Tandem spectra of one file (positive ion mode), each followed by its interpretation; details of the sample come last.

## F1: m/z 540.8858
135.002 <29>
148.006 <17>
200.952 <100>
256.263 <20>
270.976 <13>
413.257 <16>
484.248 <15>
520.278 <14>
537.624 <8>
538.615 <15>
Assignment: Reads as inorganic or metal-containing ion. This scan alone may not settle the call. (p = 0.76). Retention time: 9.3 min.

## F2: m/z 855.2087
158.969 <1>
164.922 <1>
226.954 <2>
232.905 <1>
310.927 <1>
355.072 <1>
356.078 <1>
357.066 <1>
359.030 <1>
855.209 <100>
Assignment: Best ion formula, uncertain: C42H40NaO18+. This scan alone may not settle the call. (p = 0.74). Retention time: 9.3 min.

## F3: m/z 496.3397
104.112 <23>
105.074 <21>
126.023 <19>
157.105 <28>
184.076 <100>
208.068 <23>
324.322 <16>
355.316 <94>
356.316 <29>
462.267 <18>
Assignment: The ion is C24H51NO7P+. This scan alone may not settle the call. Retention time: 6.6 min.

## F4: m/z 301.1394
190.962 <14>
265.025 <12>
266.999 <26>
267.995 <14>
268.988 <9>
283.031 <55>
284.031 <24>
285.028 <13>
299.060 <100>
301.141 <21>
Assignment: Reads as siloxane background ion. (p = 0.95). Retention time: 6.3 min.

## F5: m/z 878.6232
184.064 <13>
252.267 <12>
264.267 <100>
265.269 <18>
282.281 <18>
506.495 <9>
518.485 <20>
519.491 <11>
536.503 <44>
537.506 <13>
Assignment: A weak lead: Hex2Cer 34:1;O3, C46H87NO14, [M+H]+. (p = 0.86). Retention time: 7.9 min.
Assigned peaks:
- 252.267: C17H34N+
- 264.267: C18H34N+
- 282.281: C18H36NO+
- 506.495: C33H64NO2+
- 536.503: C34H66NO3+

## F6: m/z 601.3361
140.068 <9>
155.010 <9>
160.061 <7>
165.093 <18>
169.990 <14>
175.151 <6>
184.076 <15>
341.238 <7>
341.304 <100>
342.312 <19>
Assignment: Probably LPI 18:0, C27H53O12P, as [M+H]+. This scan alone may not settle the call. (p = 0.71). Retention time: 6.7 min.
Assigned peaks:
- 155.010: C3H8O5P+
- 341.304: C21H41O3+

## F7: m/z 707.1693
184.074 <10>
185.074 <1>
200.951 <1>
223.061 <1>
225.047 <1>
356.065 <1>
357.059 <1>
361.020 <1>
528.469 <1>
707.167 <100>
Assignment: Reads as siloxane background ion. This scan alone may not settle the call. (p = 0.93). Retention time: 8.5 min.

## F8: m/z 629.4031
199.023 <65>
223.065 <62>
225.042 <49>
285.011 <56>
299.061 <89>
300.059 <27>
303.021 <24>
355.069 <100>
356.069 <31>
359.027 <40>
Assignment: Reads as siloxane background ion. (p = 0.95). Retention time: 8.1 min.

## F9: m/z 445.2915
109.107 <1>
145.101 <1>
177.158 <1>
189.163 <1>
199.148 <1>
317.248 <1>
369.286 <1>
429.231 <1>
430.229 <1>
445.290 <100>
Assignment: The ion is C25H42NaO5+. This ion alone may not settle the call. Retention time: 5.6 min.

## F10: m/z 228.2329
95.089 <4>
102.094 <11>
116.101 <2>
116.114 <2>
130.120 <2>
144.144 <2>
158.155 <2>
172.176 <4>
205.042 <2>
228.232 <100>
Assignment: The ion is C14H30NO+. This scan alone may not settle the call. Retention time: 6.4 min.

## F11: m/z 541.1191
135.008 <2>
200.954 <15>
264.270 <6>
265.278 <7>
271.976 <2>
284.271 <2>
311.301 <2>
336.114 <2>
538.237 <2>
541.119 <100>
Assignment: Reads as siloxane background ion. This scan alone may not settle the call. (p = 0.93). Retention time: 9.3 min.

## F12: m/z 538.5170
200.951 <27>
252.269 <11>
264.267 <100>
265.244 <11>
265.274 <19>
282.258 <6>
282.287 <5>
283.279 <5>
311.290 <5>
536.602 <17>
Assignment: A weak lead: Cer 34:1;O2, C34H67NO3, [M+H]+. This scan alone may not settle the call. (p = 0.52). Retention time: 9.4 min.
Assigned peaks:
- 252.269: C17H34N+
- 264.267: C18H34N+

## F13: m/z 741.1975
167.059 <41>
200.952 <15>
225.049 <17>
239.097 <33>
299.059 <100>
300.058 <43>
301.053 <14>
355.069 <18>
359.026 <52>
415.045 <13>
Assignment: Reads as siloxane background ion. This scan alone may not settle the call. (p = 0.93). Retention time: 8.9 min.

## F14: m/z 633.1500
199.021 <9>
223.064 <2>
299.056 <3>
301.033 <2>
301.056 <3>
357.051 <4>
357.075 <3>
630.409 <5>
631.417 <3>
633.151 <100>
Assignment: Reads as siloxane background ion. This scan alone may not settle the call. (p = 0.93). Retention time: 8.1 min.

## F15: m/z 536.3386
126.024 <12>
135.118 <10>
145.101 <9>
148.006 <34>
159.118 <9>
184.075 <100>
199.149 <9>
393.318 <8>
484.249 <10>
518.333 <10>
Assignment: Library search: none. No confident formula. By mass alone: 159.118 C12H15+, 145.101 C11H13+, 135.118 C10H15+. Retention time: 5.1 min.

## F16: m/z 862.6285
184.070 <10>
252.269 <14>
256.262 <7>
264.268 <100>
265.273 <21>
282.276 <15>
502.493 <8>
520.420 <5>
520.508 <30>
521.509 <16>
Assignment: A weak lead: Hex2Cer 34:1;O2, C46H87NO13, [M+H]+. (p = 0.69). Retention time: 8.3 min.
Assigned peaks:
- 252.269: C17H34N+
- 256.262: C16H34NO+
- 264.268: C18H34N+
- 520.420: C28H58NO7+
- 520.508: C34H66NO2+

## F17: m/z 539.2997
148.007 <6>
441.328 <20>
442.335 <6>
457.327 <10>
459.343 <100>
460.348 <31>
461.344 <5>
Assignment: Ion C27H48NaO7S+, likely [M+Na]+ of C27H48O7S; structure open. Likely class: Steroids and steroid derivatives. (p = 0.84). Retention time: 5.3 min.
Assigned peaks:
- 457.327: C27H46NaO4+ (H2O3S lost)
- 459.343: C27H48NaO4+ (SO3 lost)

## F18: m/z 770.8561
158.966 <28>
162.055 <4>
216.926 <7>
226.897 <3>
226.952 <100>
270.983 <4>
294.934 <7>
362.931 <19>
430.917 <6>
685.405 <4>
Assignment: Probably not a sample metabolite as such: salt cluster ion, C11H7O18F6Na10+. (p = 0.90). Retention time: 9.8 min.

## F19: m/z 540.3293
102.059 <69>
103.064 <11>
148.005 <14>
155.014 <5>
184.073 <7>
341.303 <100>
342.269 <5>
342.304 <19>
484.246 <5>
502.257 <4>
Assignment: Best ion formula, uncertain: C25H51NO9P+. This scan alone may not settle the call. (p = 0.82). Retention time: 6.5 min.
Assigned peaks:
- 184.073: C5H15NO4P+
- 341.303: C21H41O3+

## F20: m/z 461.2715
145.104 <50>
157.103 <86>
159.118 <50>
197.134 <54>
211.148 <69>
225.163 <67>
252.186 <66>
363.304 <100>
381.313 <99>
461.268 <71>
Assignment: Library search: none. Ranked ion formulas (unconfirmed): C27H41O4S+ (92% of fragment height). Neutral losses: SO3 to 381.313. By mass alone: 159.118 C12H15+. Retention time: 5.3 min.

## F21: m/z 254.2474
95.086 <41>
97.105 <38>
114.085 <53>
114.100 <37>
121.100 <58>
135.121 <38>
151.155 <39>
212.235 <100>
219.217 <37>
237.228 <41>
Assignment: Best ion formula, uncertain: C16H32NO+. Much of the strong signal is not assigned to this ion. Retention time: 6.6 min.

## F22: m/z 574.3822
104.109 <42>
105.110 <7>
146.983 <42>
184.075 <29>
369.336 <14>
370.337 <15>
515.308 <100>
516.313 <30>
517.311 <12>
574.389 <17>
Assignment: Ion C28H58NNaO7P+, likely [M+Na]+ of C28H58NO7P; structure open. (p = 0.94). Retention time: 7.0 min.
Assigned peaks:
- 369.336: C23H45O3+
- 515.308: C25H49NaO7P+ (C3H9N lost)
- 574.389: precursor

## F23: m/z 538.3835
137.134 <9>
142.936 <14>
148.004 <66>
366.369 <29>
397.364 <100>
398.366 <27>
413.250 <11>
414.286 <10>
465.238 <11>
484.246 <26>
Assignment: Best ion formula, uncertain: C27H57NO7P+. Retention time: 7.4 min.

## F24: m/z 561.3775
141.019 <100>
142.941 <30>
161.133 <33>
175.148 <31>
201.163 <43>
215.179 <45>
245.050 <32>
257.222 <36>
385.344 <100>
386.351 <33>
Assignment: Best ion formula, uncertain: C33H53O7+. (p = 0.53). Retention time: 5.3 min.
Assigned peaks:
- 141.019: C6H5O4+
- 161.133: C12H17+
- 175.148: C13H19+
- 201.163: C15H21+
- 215.179: C16H23+
- 385.344: C27H45O+

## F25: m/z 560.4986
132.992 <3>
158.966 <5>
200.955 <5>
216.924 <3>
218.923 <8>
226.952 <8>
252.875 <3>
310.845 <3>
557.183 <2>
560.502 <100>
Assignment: Reads as inorganic or metal-containing ion. This scan alone may not settle the call. (p = 0.78). Retention time: 9.4 min.

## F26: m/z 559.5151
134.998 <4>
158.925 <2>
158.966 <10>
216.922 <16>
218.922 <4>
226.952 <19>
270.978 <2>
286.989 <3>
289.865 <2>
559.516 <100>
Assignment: Reads as inorganic or metal-containing ion. (p = 0.80). Retention time: 9.9 min.

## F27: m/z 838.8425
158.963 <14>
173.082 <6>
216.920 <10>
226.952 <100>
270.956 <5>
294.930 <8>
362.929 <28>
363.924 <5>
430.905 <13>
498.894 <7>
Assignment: Probably not a sample metabolite as such: salt cluster ion, C12H8O20F6Na11+. (p = 0.89). Retention time: 9.9 min.

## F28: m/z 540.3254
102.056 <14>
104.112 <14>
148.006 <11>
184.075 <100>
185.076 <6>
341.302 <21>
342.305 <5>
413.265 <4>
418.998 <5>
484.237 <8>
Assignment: Best ion formula, uncertain: C25H51NO9P+. This scan alone may not settle the call. (p = 0.82). Retention time: 6.6 min.
Assigned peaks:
- 102.056: C4H8NO2+
- 341.302: C21H41O3+
- 413.265: C19H42O7P+
Chance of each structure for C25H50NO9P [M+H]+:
- 0.26 CCCCCCCCCCCCCCCCCC(=O)OCC(O)COP(=O)(O)OCC(NC)C(=O)O
- 0.16 CCCCCCCCCCCCCCCCCC(=O)OCC(O)COP(=O)(O)OCC(N)C(=O)OC
- 0.15 CCCCCCCCCCCCCCCCCC(=O)OCC(O)COP(=O)(O)OC(C)C(N)C(=O)O
- 0.43 none of these

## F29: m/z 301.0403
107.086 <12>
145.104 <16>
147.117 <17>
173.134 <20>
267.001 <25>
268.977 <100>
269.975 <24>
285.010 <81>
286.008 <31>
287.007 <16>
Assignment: Reads as siloxane background ion. (p = 0.95). Retention time: 5.3 min.

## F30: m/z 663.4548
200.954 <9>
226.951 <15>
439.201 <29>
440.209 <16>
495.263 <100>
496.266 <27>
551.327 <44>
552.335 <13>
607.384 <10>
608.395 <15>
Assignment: Likely Tris(2,4-di-tert-butylphenyl)phosphate, CC(C)(C)c1ccc(OP(=O)(Oc2ccc(C(C)(C)C)cc2C(C)(C)C)Oc2ccc(C(C)(C)C)cc2C(C)(C)C)c(C(C)(C)C)c1 (C42H63O4P, [M+H]+). Likely class: Organic phosphoric acids and derivatives. (p = 0.82). Retention time: 9.8 min.
Assigned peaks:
- 439.201: C26H32O4P+
- 495.263: C30H40O4P+
- 551.327: C34H48O4P+
Chance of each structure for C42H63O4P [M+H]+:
- 0.82 Tris(2,4-di-tert-butylphenyl)phosphate, CC(C)(C)c1ccc(OP(=O)(Oc2ccc(C(C)(C)C)cc2C(C)(C)C)Oc2ccc(C(C)(C)C)cc2C(C)(C)C)c(C(C)(C)C)c1
- 0.18 none of these

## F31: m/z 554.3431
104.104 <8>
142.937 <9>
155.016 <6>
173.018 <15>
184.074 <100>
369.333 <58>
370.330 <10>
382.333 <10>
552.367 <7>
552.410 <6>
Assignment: Best ion formula, uncertain: C26H53NO9P+. Likely class: Glycerophospholipids. (p = 0.52). Retention time: 7.2 min.
Assigned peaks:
- 370.330: C22H44NO3+
- 382.333: C23H44NO3+

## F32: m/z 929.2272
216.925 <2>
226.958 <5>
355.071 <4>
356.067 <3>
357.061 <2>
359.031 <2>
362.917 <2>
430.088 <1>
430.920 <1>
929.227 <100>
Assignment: Reads as siloxane background ion. This scan alone may not settle the call. (p = 0.93). Retention time: 9.7 min.

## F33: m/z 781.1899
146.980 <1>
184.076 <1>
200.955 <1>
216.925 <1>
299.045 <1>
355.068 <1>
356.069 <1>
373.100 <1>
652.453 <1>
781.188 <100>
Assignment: Reads as siloxane background ion. This scan alone may not settle the call. (p = 0.93). Retention time: 8.9 min.

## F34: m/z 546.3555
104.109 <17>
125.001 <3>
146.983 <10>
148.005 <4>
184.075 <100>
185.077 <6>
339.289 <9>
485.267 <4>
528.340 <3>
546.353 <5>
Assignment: Ion C28H53NO7P+, likely [M+H]+ of C28H52NO7P; structure open. Likely class: Glycerophospholipids. This scan alone may not settle the call. (p = 0.74). Retention time: 5.9 min.
Assigned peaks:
- 146.983: C4H4O4P+
- 339.289: C21H39O3+
- 546.353: precursor

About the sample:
Source given for the study: animalia
Instrument: maXis
Preparation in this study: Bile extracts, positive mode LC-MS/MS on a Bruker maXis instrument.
Method: positive mode LC-MS/MS, maXis
Material: bile
Data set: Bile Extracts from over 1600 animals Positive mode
